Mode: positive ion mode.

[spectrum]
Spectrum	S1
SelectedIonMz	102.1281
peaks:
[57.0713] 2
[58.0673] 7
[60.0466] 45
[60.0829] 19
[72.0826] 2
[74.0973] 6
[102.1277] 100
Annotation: Ion C6H16N+, likely [M+H]+ of C6H15N; structure open. Retention 9.9 min.

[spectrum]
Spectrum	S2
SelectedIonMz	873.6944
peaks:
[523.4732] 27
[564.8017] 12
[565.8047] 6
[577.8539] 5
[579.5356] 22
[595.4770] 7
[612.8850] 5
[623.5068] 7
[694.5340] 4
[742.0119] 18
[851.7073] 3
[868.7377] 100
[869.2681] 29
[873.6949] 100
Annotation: Best ion formula, uncertain: C55H94NaO6+. Another ion of the same compound would help confirm this. Much of the strong signal is not assigned to this ion. Retention 10.0 min.

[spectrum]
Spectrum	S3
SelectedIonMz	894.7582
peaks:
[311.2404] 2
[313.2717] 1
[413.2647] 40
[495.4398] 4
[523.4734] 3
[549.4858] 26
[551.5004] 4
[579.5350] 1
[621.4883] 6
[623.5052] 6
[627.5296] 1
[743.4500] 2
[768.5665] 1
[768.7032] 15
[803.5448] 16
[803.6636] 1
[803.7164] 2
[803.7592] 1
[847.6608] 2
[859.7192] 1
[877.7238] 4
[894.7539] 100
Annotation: Ion formula C57H100NO6+; adduct and structure open. Likely class: Glycerolipids. (p = 0.97). Retention 10.0 min.
Fragment ions: 495.4398 C31H59O4+; 523.4734 C33H63O4+; 549.4858 C35H65O4+; 551.5004 C35H67O4+; 621.4883 C41H65O4+; 623.5052 C41H67O4+; 803.7164 C51H95O6+; 877.7238 C57H97O6+; 894.7539 precursor

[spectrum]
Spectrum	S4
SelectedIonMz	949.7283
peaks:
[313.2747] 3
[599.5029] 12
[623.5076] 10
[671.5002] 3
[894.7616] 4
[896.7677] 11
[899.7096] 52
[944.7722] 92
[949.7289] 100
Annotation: Best ion formula, uncertain: C61H98NaO6+. Retention 10.1 min.

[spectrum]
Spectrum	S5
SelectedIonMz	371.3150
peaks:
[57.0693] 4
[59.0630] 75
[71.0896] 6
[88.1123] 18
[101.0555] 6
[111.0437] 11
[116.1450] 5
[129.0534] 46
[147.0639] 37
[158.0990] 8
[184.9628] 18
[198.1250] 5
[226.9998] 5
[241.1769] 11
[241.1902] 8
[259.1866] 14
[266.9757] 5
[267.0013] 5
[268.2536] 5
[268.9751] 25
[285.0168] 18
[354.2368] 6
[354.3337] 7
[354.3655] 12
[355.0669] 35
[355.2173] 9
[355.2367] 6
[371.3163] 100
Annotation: Best ion formula, uncertain: C22H43O4+. Retention 10.1 min.

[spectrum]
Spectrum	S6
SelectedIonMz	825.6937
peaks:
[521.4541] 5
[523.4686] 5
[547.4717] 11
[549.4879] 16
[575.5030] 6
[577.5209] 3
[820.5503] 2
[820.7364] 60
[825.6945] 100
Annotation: Best ion formula, uncertain: C51H94NaO6+. Retention 10.1 min.

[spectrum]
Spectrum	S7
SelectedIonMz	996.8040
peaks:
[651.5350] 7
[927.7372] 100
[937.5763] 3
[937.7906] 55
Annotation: Best ion formula, uncertain: C65H106NO6+. Likely class: Glycerolipids. (p = 0.82). Retention 10.3 min.
Fragment ions: 651.5350 C43H71O4+; 927.7372 C61H99O6+

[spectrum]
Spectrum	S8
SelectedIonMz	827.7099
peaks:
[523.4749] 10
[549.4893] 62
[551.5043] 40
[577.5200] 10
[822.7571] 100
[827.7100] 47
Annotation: Best ion formula, uncertain: C51H96NaO6+. (p = 0.58). Retention 10.3 min.
Fragment ions: 523.4749 C33H63O4+; 827.7100 precursor

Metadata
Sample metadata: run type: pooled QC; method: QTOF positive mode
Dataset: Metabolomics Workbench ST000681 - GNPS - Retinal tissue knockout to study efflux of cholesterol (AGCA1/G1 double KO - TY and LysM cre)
